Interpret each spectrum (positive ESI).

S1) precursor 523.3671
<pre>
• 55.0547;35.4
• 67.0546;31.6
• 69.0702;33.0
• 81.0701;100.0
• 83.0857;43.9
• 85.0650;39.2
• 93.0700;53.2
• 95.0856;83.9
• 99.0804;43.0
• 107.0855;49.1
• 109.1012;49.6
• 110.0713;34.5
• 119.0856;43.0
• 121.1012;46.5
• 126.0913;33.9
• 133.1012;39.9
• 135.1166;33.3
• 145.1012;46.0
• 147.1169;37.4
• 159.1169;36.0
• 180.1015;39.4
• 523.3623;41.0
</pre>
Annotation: Fragments with one fitting formula: 159.1169 C12H15+, 147.1169 C11H15+, 145.1012 C11H13+, 133.1012 C10H13+, 119.0856 C9H11+, 109.1012 C8H13+, 107.0855 C8H11+, 95.0856 C7H11+, 93.0700 C7H9+, 83.0857 C6H11+, 81.0701 C6H9+, 69.0702 C5H9+, 67.0546 C5H7+, 55.0547 C4H7+. No formula scored well. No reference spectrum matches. tR 4.1 min.

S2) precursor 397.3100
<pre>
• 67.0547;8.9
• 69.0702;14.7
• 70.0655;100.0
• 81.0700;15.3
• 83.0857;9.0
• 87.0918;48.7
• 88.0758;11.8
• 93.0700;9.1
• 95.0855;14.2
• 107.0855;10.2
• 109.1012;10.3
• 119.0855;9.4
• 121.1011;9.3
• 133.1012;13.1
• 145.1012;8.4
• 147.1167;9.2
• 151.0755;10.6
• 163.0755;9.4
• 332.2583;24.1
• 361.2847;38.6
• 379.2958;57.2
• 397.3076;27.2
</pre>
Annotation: Fragments with one fitting formula: 147.1167 C11H15+, 145.1012 C11H13+, 133.1012 C10H13+, 119.0855 C9H11+, 109.1012 C8H13+, 107.0855 C8H11+, 95.0855 C7H11+, 93.0700 C7H9+, 88.0758 C4H10NO+, 87.0918 C4H11N2+, 83.0857 C6H11+, 81.0700 C6H9+, 70.0655 C4H8N+, 69.0702 C5H9+, 67.0547 C5H7+. No formula scored well. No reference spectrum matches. tR 4.1 min.

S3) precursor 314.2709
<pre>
• 67.0546;26.5 (C5H7+)
• 69.0702;14.8 (C5H9+)
• 71.0858;33.9 (C5H11+)
• 81.0701;30.8 (C6H9+)
• 83.0856;14.7 (C6H11+)
• 93.0699;17.4 (C7H9+)
• 95.0855;26.5 (C7H11+)
• 97.1012;19.3 (C7H13+)
• 99.0804;25.7 (C6H11O+)
• 107.0855;17.2 (C8H11+)
• 109.1012;24.6 (C8H13+)
• 125.0961;16.7 (C8H13O+)
• 135.1168;17.4
• 141.1273;52.9 (C9H17O+)
• 169.1223;17.1 (C10H17O2+)
• 277.2158;35.2
• 278.2189;15.7
• 278.2477;14.9 (C18H32NO+ (2 H2O lost))
• 295.2261;47.7
• 296.2288;15.7
• 296.2581;48.7 (C18H34NO2+ (H2O lost))
• 314.2683;100.0 (precursor)
</pre>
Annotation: Tentative composition C18H36NO3+. This scan alone may not settle the call. tR 4.2 min.

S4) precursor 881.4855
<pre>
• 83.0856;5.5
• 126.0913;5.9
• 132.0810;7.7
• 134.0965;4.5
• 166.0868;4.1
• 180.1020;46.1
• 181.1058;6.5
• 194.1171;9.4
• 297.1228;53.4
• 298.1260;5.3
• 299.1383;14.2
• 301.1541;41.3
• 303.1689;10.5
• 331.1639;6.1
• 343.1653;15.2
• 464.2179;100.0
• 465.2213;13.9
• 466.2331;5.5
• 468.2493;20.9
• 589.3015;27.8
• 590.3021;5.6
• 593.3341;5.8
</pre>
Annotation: Fragments with one fitting formula: 132.0810 C9H10N+, 83.0856 C6H11+. No formula scored well. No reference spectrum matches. tR 4.2 min.

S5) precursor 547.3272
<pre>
• 83.0856;4.5 (C6H11+)
• 126.0912;4.3 (C7H12NO+)
• 180.1018;7.7 (C10H14NO2+)
• 255.1489;93.2 (C16H19N2O+)
• 256.1523;6.0
• 271.1437;5.8 (C16H19N2O2+)
• 362.2224;4.2 (C23H28N3O+)
• 422.2437;100.0 (C25H32N3O3+)
• 423.2469;9.9
• 547.3268;31.0 (precursor)
</pre>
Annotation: C32H43N4O4+; most likely C32H42N4O4 as [M+H]+. No structure assigned. Likely class: Tetrapyrroles and derivatives. tR 4.2 min.

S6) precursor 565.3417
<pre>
• 55.0548;10.2 (C4H7+)
• 81.0702;12.2 (C6H9+)
• 83.0856;15.2 (C6H11+)
• 95.0855;10.3 (C7H11+)
• 107.0855;8.8 (C8H11+)
• 124.0757;32.4 (C7H10NO+)
• 126.0915;16.6 (C7H12NO+)
• 134.0961;9.6 (C9H12N+)
• 136.1122;52.0 (C9H14N+)
• 168.1017;13.0 (C9H14NO2+)
• 180.1021;100.0 (C10H14NO2+)
• 243.1494;11.8 (C15H19N2O+)
• 255.1496;11.2 (C16H19N2O+)
• 257.1649;99.3 (C16H21N2O+)
• 259.1815;29.8 (C16H23N2O+)
• 273.1252;12.1 (C15H17N2O3+)
• 273.1610;26.4 (C16H21N2O2+)
• 299.1743;13.8 (C18H23N2O2+)
• 303.1698;56.9 (C17H23N2O3+)
• 317.1849;20.1 (C18H25N2O3+)
• 422.2462;9.8
• 440.2548;39.3 (C25H34N3O4+)
</pre>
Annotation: Tentative composition C32H45N4O5+. Another ion of the same compound would help confirm this. tR 4.2 min.

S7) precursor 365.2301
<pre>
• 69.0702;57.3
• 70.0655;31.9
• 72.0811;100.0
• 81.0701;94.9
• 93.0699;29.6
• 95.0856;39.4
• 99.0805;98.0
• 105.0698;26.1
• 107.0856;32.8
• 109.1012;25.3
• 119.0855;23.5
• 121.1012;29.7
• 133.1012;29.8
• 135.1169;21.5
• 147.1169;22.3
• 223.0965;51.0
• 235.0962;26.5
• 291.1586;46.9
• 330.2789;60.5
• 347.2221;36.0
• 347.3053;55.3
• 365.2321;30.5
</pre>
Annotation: Mass differences fit H2O to 347.2221. Fragments with one fitting formula: 147.1169 C11H15+, 133.1012 C10H13+, 119.0855 C9H11+, 109.1012 C8H13+, 107.0856 C8H11+, 105.0698 C8H9+, 95.0856 C7H11+, 93.0699 C7H9+, 81.0701 C6H9+, 72.0811 C4H10N+, 70.0655 C4H8N+, 69.0702 C5H9+. No formula scored well. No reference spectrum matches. tR 4.4 min.

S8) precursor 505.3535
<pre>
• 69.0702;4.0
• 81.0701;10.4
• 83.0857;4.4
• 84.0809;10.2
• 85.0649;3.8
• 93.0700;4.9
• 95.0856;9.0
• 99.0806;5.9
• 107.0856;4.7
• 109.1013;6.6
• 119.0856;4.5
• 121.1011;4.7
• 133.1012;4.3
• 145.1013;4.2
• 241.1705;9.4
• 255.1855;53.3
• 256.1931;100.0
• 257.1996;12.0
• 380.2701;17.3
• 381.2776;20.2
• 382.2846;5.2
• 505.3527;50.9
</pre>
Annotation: Fragments with one fitting formula: 109.1013 C8H13+, 95.0856 C7H11+, 84.0809 C5H10N+, 81.0701 C6H9+. No formula scored well. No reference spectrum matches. tR 4.4 min.

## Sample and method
Species: Homo sapiens
MS platform: Q Exactive
Run details: material: feces; method: C18 positive ESI, Q Exactive; clinical group: healthy; extract: ethanol-water (9:1)
Data set: Amerindians UrbanizationGradient
